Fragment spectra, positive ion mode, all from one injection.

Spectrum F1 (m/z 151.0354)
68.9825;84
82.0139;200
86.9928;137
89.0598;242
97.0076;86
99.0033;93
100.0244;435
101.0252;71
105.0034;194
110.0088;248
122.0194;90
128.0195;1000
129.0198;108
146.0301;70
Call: Reads as magnesium adduct ion (MgC5H7N2O2+). Confidence 0.79. Retention 0.8 min.

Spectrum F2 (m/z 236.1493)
56.0499;28 C3H6N+
57.0340;21 C3H5O+
58.0656;36 C3H8N+
60.0812;33 C3H10N+
75.0443;26 C3H7O2+
87.0441;49 C4H7O2+
102.0550;121 C4H8NO2+
103.0584;26
132.0658;25 C5H10NO3+
160.0603;30
161.0637;20
189.0871;23
213.9410;29
236.1493;1000 precursor
Call: Best ion formula, uncertain: C10H22NO5+. Confidence 0.50. Retention 0.7 min.

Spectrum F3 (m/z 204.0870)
69.0338;204 C4H5O+
88.0393;139 C3H6NO2+
99.0679;135
100.0758;103 C5H10NO+
102.0551;439 C4H8NO2+
118.0863;130 C5H12NO2+ loss of C3H2O3
128.9510;181
130.0502;467 C5H8NO3+ loss of C3H6O2
130.0866;99 C6H12NO2+ loss of C2H2O3
141.9589;186
145.0736;161
158.0812;1000 C7H12NO3+ loss of CH2O2
159.0845;98
160.1333;251
Call: Best ion formula, uncertain: C8H14NO5+. Confidence 0.83. Retention 0.7 min.

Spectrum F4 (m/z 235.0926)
56.0500;166 C3H6N+
58.0656;75 C3H8N+
60.0812;45 C3H10N+
75.0555;42 C2H7N2O+
87.0442;50 C4H7O2+
102.0550;1000 C4H8NO2+
132.0658;338 C5H10NO3+
160.0605;308 C6H10NO4+ loss of C2H5NO2
189.0875;187 C7H13N2O4+ loss of CH2O2
193.9304;81
213.9413;49
217.0820;140 C8H13N2O5+ loss of H2O
235.0923;317 precursor
Call: [M+H]+ of C8H14N2O6; best candidate, uncertain: Ethylenediaminetriacetic acid, O=C(O)CNCCN(CC(=O)O)CC(=O)O. Class: Carboxylic acids and derivatives. Confidence 0.69. Retention 0.7 min.
Chance of each structure for C8H14N2O6 [M+H]+: Ethylenediaminetriacetic acid, O=C(O)CNCCN(CC(=O)O)CC(=O)O: 0.69 | other: 0.31

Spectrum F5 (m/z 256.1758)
87.0440;64 C4H7O2+
89.0597;1000 C4H9O2+
90.0631;59
100.0751;65
109.9119;55
129.8371;57
133.0862;830 C6H13O3+
158.9220;103
167.0857;126
177.1123;114 C8H17O4+ loss of C2H9NO2
195.1226;90 C8H19O5+ loss of C2H7NO
239.1492;667 C10H23O6+ loss of NH3
240.1531;73
251.2687;54
Call: Likely pentaethylene glycol, OCCOCCOCCOCCOCCO (C10H22O6, [M+NH4]+). Confidence 0.89. Retention 0.8 min.
Chance of each structure for C10H22O6 [M+NH4]+: pentaethylene glycol, OCCOCCOCCOCCOCCO: 0.89 | other: 0.11

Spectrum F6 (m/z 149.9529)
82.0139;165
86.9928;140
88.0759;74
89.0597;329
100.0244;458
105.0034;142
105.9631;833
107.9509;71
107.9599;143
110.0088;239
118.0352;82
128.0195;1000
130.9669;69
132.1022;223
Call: Mass differences fit CO2 to 105.9631. Retention 0.6 min.

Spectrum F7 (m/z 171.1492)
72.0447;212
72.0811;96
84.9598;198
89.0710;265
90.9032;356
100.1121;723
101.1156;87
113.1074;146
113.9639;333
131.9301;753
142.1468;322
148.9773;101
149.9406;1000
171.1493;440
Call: Likely formula C9H18N2O ([M+H]+, ion C9H19N2O+). Some main peaks are unassigned, so the spectrum may be mixed. Retention 0.7 min.

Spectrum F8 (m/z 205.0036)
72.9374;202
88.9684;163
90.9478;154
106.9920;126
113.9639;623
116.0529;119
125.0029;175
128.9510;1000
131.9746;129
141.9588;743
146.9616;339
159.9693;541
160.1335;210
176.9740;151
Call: Reads as inorganic or metal-containing ion. Confidence 0.80. Retention 0.8 min.

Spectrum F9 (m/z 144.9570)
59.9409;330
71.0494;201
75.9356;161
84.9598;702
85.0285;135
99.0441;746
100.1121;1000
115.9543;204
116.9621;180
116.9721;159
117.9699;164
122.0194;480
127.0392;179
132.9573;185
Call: Reads as inorganic or metal-containing ion. Confidence 0.80. Retention 0.6 min.

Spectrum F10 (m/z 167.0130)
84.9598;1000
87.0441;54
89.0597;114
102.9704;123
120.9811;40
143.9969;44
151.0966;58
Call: Reads as inorganic or metal-containing ion. Confidence 0.80. Retention 0.9 min.

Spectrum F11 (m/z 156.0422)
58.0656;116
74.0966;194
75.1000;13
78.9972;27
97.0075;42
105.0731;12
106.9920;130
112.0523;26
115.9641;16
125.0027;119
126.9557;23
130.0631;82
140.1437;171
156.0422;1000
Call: Mass differences fit CO2 to 112.0523, H3PO4 to 58.0656. Fragments with one fitting formula: 58.0656 C3H8N+. Retention 0.6 min.

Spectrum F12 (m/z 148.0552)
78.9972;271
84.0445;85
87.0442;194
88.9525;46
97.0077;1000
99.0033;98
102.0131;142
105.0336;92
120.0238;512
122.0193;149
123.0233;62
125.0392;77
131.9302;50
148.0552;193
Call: Mass differences fit C2H4 to 120.0238, C2H6O to 102.0131. Fragments with one fitting formula: 87.0442 C4H7O2+, 84.0445 C4H6NO+. Retention 0.8 min.

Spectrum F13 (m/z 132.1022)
60.0448;321 C2H6NO+ loss of C4H8O
70.0654;61 C4H8N+ loss of C2H6O2
72.9374;78
74.0239;89 C2H4NO2+ loss of C4H10
74.9311;188
86.0965;65 C5H12N+ loss of CH2O2
88.0393;812 C3H6NO2+ loss of C3H8
88.0758;43 C4H10NO+ loss of C2H4O
90.9032;121
92.9004;47
113.9636;50
114.0915;176 C6H12NO+ loss of H2O
122.0195;45
132.1022;1000 precursor
Call: Likely formula C6H13NO2 ([M+H]+, ion C6H14NO2+). Confidence 0.80. Retention 0.6 min.

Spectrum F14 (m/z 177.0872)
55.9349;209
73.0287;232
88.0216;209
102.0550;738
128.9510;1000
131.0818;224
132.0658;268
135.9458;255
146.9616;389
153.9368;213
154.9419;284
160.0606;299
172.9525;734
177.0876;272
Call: Best ion formula, uncertain: C6H13N2O4+. Some main peaks are unassigned, so the spectrum may be mixed. Retention 0.7 min.

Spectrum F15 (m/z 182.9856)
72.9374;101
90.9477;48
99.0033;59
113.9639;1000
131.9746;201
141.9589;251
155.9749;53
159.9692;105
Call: Reads as inorganic or metal-containing ion. Confidence 0.80. Retention 0.8 min.

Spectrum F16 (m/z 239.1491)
73.0287;149 C3H5O2+
89.0597;1000 C4H9O2+
90.0631;49
123.1171;50 C9H15+
133.0862;442 C6H13O3+
142.9483;308
163.0760;46
171.9222;73
180.9046;91
185.9014;150
193.9309;74
195.1232;142 C8H19O5+ loss of C2H4O
203.9123;73
239.1492;59 precursor
Call: Likely pentaethylene glycol, OCCOCCOCCOCCOCCO (C10H22O6, [M+H]+). Confidence 0.77. Retention 0.8 min.
Chance of each structure for C10H22O6 [M+H]+: pentaethylene glycol, OCCOCCOCCOCCOCCO: 0.77 | other: 0.23

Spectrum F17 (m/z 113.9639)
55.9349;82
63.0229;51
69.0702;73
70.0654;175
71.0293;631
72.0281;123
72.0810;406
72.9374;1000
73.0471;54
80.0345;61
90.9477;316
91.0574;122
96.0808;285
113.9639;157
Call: Reads as iron adduct ion (FeC2H4NO+). A better scan would help confirm this. Confidence 0.95. Retention 0.8 min.

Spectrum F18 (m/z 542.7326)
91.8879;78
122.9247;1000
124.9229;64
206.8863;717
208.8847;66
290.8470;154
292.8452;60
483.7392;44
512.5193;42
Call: Reads as inorganic or metal-containing ion. A better scan would help confirm this. Confidence 0.78. Retention 0.6 min.

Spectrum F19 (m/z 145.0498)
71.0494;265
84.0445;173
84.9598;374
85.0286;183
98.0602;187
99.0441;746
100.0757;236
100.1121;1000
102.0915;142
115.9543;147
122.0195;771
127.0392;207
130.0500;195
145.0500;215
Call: Composition C6H9O4+; not identified further. Some main peaks are unassigned, so the spectrum may be mixed. Retention 0.7 min.

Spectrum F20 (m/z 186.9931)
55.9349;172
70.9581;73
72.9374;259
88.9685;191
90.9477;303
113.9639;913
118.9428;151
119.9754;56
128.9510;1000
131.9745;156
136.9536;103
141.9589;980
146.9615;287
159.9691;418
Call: Reads as inorganic or metal-containing ion. Confidence 0.80. Retention 0.8 min.

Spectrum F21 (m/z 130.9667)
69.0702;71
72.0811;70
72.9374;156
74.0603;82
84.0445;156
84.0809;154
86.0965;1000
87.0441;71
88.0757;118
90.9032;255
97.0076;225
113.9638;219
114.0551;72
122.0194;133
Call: Reads as iron adduct ion (FeC2H5NO2+). A better scan would help confirm this. Confidence 0.95. Retention 0.7 min.

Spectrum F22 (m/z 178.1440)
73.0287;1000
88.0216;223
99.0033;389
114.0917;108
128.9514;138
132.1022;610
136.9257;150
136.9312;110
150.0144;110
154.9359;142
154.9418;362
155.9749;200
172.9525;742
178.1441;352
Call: Best ion formula, uncertain: C8H20NO3+. Some main peaks are unassigned, so the spectrum may be mixed. Retention 0.7 min.

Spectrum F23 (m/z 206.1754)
70.0654;81 C4H8N+
84.9598;232
86.0965;126 C5H12N+
87.0442;78 C4H7O2+
114.0915;170
116.0531;92
116.1072;103 C6H14NO+ loss of C4H10O2
132.1024;77 C6H14NO2+ loss of C4H10O
143.9971;104
156.9747;143
160.1332;1000 C8H18NO2+ loss of C2H6O
184.9698;261
202.9806;119
206.1754;915 precursor
Call: Best ion formula, uncertain: C10H24NO3+. Confidence 0.69. Retention 0.7 min.
Chance of each structure for C10H23NO3 [M+H]+: 2-[2,2-diethoxyethyl(ethyl)amino]ethanol, CCOC(CN(CC)CCO)OCC (in silico): 0.06 | 1-[2,2-diethoxyethyl(methyl)amino]propan-2-ol, CCOC(CN(C)CC(C)O)OCC: 0.05 | other: 0.89

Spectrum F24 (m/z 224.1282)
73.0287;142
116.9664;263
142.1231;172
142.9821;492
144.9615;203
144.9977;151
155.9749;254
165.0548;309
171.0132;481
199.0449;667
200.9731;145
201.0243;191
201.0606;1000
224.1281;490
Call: Best ion formula, uncertain: C12H18NO3+. A better scan would help confirm this. Some main peaks are unassigned, so the spectrum may be mixed. Retention 0.7 min.

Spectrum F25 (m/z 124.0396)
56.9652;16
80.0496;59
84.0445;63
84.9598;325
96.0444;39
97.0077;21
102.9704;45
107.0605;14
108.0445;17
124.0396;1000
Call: Composition C6H6NO2+; not identified further. A better scan would help confirm this. Retention 0.7 min.

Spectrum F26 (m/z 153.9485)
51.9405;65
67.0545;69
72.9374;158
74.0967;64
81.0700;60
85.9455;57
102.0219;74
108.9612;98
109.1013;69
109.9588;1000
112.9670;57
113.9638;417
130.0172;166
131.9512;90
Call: Reads as inorganic or metal-containing ion. Confidence 0.80. Retention 0.6 min.

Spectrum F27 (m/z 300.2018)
62.0805;55
89.0597;1000 C4H9O2+
91.8895;61
104.1415;62
133.0863;441 C6H13O3+
172.0783;60
174.1732;53
177.1125;198
180.9042;182
252.9184;66
283.1751;299 C12H27O7+ loss of NH3
Call: Likely Hexaethylene glycol, OCCOCCOCCOCCOCCOCCO (C12H26O7, [M+NH4]+). Confidence 0.79. Retention 0.8 min.
Chance of each structure for C12H26O7 [M+NH4]+: Hexaethylene glycol, OCCOCCOCCOCCOCCOCCO: 0.79 | other: 0.21

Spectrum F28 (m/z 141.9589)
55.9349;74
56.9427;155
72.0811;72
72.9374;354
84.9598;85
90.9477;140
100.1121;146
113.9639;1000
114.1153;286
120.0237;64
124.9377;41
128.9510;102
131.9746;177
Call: Reads as inorganic or metal-containing ion. Confidence 0.80. Retention 0.8 min.

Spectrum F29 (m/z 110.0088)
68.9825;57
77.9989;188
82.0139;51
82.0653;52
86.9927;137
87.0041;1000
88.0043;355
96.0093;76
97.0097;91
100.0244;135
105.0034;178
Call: Reads as magnesium adduct ion (MgC3H4NO2+). Confidence 0.94. Retention 0.8 min.

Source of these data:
Mass spectrometer: Q Exactive
Study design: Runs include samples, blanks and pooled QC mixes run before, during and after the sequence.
Project: Laboratory UC Berkeley Metabolomics
